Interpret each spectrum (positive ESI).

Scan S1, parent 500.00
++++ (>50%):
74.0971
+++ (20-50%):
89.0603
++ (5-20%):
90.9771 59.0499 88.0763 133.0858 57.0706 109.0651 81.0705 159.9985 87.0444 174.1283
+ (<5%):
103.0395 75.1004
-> By mass alone: 174.1283 C12H16N+, 133.0858 C6H13O3+, 109.0651 C7H9O+, 89.0603 C4H9O2+, 88.0763 C4H10NO+, 87.0444 C4H7O2+, 81.0705 C6H9+, 74.0971 C4H12N+. Possible markers: 89.0603 (polyethylene glycol unit). No confident formula. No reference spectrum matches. Retention 6.9 min.

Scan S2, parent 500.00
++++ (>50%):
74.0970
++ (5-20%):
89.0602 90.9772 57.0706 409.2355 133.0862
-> By mass alone: 133.0862 C6H13O3+, 89.0602 C4H9O2+, 74.0970 C4H12N+. No confident formula. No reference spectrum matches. Retention 8.0 min.

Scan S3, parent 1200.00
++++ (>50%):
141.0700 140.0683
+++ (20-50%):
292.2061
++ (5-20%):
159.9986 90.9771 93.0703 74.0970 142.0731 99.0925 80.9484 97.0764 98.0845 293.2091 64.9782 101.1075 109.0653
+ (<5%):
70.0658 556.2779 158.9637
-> By mass alone: 141.0700 C11H9+, 109.0653 C7H9O+, 101.1075 C5H13N2+, 97.0764 C5H9N2+, 93.0703 C7H9+, 74.0970 C4H12N+. No confident formula. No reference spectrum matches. Retention 6.7 min.

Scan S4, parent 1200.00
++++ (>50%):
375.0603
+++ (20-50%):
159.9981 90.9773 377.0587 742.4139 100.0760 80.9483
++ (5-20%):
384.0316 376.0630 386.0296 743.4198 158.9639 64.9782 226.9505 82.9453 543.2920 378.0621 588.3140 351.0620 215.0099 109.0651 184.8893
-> By mass alone: 109.0651 C7H9O+, 100.0760 C5H10NO+. No confident formula. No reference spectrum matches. Retention 7.7 min.

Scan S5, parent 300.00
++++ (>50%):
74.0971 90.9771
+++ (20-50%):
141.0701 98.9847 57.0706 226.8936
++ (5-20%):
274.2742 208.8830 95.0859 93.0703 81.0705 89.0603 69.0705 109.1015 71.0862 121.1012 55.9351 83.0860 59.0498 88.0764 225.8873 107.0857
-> By mass alone: 95.0859 C7H11+, 93.0703 C7H9+, 89.0603 C4H9O2+, 88.0764 C4H10NO+, 83.0860 C6H11+, 81.0705 C6H9+, 74.0971 C4H12N+, 71.0862 C5H11+, 69.0705 C5H9+. No confident formula. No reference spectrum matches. Retention 8.9 min.

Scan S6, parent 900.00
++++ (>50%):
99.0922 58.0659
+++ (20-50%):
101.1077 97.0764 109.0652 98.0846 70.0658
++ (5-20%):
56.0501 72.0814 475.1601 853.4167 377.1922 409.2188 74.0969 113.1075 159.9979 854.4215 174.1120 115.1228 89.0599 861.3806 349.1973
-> By mass alone: 115.1228 C6H15N2+, 113.1075 C6H13N2+, 109.0652 C7H9O+, 101.1077 C5H13N2+, 99.0922 C5H11N2+, 97.0764 C5H9N2+, 89.0599 C4H9O2+, 74.0969 C4H12N+, 72.0814 C4H10N+, 70.0658 C4H8N+. Possible markers: 70.0658 (proline immonium). No confident formula. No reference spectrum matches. Retention 7.4 min.

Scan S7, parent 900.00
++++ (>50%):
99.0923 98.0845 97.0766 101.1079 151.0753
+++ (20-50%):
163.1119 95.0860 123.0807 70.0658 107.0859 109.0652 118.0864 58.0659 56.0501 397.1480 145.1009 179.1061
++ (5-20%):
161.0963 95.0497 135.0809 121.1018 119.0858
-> By mass alone: 163.1119 C11H15O+, 145.1009 C11H13+, 135.0809 C9H11O+, 123.0807 C8H11O+, 121.1018 C9H13+, 119.0858 C9H11+, 118.0864 C5H12NO2+, 109.0652 C7H9O+, 107.0859 C8H11+, 101.1079 C5H13N2+, 99.0923 C5H11N2+, 97.0766 C5H9N2+, 95.0860 C7H11+, 95.0497 C6H7O+, 70.0658 C4H8N+. Possible markers: 70.0658 (proline immonium). No confident formula. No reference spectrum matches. Retention 7.7 min.

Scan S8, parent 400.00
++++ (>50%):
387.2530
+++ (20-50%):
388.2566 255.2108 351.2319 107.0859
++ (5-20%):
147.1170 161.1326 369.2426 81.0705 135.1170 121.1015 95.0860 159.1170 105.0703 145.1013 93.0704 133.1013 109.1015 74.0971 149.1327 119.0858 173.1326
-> By mass alone: 173.1326 C13H17+, 161.1326 C12H17+, 159.1170 C12H15+, 149.1327 C11H17+, 147.1170 C11H15+, 145.1013 C11H13+, 135.1170 C10H15+, 133.1013 C10H13+, 121.1015 C9H13+, 119.0858 C9H11+, 109.1015 C8H13+, 107.0859 C8H11+, 105.0703 C8H9+, 95.0860 C7H11+, 93.0704 C7H9+, 81.0705 C6H9+, 74.0971 C4H12N+. No confident formula. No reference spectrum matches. Retention 7.9 min.

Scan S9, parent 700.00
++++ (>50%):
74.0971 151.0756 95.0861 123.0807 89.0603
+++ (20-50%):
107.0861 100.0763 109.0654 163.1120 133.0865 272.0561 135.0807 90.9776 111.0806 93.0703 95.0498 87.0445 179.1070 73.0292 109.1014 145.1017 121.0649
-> By mass alone: 163.1120 C11H15O+, 151.0756 C9H11O2+, 145.1017 C11H13+, 135.0807 C9H11O+, 133.0865 C6H13O3+, 123.0807 C8H11O+, 121.0649 C8H9O+, 111.0806 C7H11O+, 109.1014 C8H13+, 109.0654 C7H9O+, 107.0861 C8H11+, 100.0763 C5H10NO+, 95.0861 C7H11+, 95.0498 C6H7O+, 93.0703 C7H9+, 89.0603 C4H9O2+, 87.0445 C4H7O2+, 74.0971 C4H12N+. Possible markers: 133.0865 (polyethylene glycol unit), 89.0603 (polyethylene glycol unit). No confident formula. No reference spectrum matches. Retention 8.6 min.

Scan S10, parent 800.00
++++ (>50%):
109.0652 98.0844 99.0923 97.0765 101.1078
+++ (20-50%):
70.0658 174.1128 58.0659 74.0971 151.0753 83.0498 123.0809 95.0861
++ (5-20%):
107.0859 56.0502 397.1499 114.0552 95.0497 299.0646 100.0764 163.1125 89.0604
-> By mass alone: 174.1128 C8H16NO3+, 163.1125 C11H15O+, 123.0809 C8H11O+, 114.0552 C5H8NO2+, 109.0652 C7H9O+, 107.0859 C8H11+, 101.1078 C5H13N2+, 100.0764 C5H10NO+, 99.0923 C5H11N2+, 97.0765 C5H9N2+, 95.0861 C7H11+, 95.0497 C6H7O+, 89.0604 C4H9O2+, 83.0498 C5H7O+, 74.0971 C4H12N+, 70.0658 C4H8N+. Possible markers: 70.0658 (proline immonium). No confident formula. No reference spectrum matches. Retention 7.4 min.

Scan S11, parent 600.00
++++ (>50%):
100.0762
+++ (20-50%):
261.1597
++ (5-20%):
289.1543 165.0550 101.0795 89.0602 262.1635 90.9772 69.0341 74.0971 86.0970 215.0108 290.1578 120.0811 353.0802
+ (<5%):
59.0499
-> By mass alone: 120.0811 C8H10N+, 100.0762 C5H10NO+, 89.0602 C4H9O2+, 86.0970 C5H12N+, 74.0971 C4H12N+, 69.0341 C4H5O+. No confident formula. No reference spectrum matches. Retention 7.6 min.

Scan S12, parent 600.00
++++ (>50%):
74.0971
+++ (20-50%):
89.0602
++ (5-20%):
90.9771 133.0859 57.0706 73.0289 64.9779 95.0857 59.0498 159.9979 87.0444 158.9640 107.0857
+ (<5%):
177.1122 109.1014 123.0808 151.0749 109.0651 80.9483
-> By mass alone: 133.0859 C6H13O3+, 107.0857 C8H11+, 95.0857 C7H11+, 89.0602 C4H9O2+, 87.0444 C4H7O2+, 74.0971 C4H12N+, 73.0289 C3H5O2+, 59.0498 C3H7O+. Possible markers: 89.0602 (polyethylene glycol unit). No confident formula. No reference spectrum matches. Retention 8.8 min.

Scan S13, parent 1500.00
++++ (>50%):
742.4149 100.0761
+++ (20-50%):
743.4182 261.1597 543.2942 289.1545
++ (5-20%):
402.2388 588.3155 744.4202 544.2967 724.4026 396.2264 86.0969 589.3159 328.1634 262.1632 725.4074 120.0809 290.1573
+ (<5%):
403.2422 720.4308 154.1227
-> By mass alone: 120.0809 C8H10N+, 100.0761 C5H10NO+, 86.0969 C5H12N+. No confident formula. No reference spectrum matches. Retention 7.6 min.

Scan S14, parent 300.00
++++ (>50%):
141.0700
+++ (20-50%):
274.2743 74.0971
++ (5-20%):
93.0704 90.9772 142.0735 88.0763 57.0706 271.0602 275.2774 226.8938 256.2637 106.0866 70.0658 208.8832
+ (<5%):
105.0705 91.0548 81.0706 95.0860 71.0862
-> By mass alone: 93.0704 C7H9+, 88.0763 C4H10NO+, 74.0971 C4H12N+, 70.0658 C4H8N+. No confident formula. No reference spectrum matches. Retention 7.1 min.

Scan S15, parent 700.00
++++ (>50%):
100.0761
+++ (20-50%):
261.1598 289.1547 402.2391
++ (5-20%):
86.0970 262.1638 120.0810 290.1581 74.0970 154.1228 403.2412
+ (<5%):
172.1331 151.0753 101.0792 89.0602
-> By mass alone: 154.1228 C9H16NO+, 120.0810 C8H10N+, 100.0761 C5H10NO+, 86.0970 C5H12N+, 74.0970 C4H12N+. No confident formula. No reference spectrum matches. Retention 7.6 min.

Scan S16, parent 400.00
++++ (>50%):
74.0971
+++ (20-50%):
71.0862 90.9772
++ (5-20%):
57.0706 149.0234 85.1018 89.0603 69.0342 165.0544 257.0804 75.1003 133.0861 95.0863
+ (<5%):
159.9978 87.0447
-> By mass alone: 133.0861 C6H13O3+, 89.0603 C4H9O2+, 85.1018 C6H13+, 74.0971 C4H12N+, 71.0862 C5H11+, 69.0342 C4H5O+. No confident formula. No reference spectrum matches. Retention 8.6 min.

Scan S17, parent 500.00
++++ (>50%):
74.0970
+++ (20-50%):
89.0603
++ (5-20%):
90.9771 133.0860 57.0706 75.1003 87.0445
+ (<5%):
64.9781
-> By mass alone: 133.0860 C6H13O3+, 89.0603 C4H9O2+, 87.0445 C4H7O2+, 74.0970 C4H12N+. Possible markers: 89.0603 (polyethylene glycol unit). No confident formula. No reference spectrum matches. Retention 8.8 min.

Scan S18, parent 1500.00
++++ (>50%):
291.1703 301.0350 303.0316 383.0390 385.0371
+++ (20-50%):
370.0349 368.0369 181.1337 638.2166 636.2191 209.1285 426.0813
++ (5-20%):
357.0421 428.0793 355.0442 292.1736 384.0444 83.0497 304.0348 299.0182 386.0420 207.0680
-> By mass alone: 83.0497 C5H7O+. No confident formula. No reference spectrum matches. Retention 6.6 min.

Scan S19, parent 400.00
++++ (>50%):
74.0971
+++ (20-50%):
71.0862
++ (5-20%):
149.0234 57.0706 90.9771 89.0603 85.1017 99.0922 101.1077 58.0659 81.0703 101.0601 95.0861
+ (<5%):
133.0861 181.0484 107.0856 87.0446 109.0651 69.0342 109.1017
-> By mass alone: 101.1077 C5H13N2+, 101.0601 C5H9O2+, 99.0922 C5H11N2+, 95.0861 C7H11+, 89.0603 C4H9O2+, 85.1017 C6H13+, 81.0703 C6H9+, 74.0971 C4H12N+, 71.0862 C5H11+. No confident formula. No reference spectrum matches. Retention 7.1 min.

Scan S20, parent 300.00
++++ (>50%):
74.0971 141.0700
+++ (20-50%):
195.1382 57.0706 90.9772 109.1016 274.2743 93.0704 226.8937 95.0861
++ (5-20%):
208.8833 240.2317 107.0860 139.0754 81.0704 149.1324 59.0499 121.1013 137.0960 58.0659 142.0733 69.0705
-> By mass alone: 95.0861 C7H11+, 93.0704 C7H9+, 81.0704 C6H9+, 74.0971 C4H12N+, 69.0705 C5H9+. No confident formula. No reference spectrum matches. Retention 7.7 min.

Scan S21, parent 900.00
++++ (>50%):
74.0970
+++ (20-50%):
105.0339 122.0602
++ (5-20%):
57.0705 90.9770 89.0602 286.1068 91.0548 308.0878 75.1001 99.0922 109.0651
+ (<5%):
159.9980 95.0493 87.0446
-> By mass alone: 122.0602 C7H8NO+, 109.0651 C7H9O+, 99.0922 C5H11N2+, 91.0548 C7H7+, 89.0602 C4H9O2+, 74.0970 C4H12N+, 57.0705 C4H9+. No confident formula. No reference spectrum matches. Retention 8.7 min.

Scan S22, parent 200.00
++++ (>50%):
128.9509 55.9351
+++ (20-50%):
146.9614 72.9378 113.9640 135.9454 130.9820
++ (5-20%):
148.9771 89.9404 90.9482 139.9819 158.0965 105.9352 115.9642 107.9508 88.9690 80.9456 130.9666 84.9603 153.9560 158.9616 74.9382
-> Likely inorganic or metal-containing ion. Retention 7.4 min.

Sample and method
Instrument: Q Exactive HF
Study design: A mixture of natural product standards was analysed with three acquisition modes: data-dependent MS/MS, data-independent (SWATH) and all-ion fragmentation. The design compares acquisition methods with triplicate injections.
Preparation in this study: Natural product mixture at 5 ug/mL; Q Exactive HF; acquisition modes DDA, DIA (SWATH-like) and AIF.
Material: mixture of natural product standards
Dose: 5 ug/mL
Run type: standard
Method: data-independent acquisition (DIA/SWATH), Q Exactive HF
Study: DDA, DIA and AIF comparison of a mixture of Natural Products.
Tags: DDA MS/MS, DIA, AIF, Natural Products
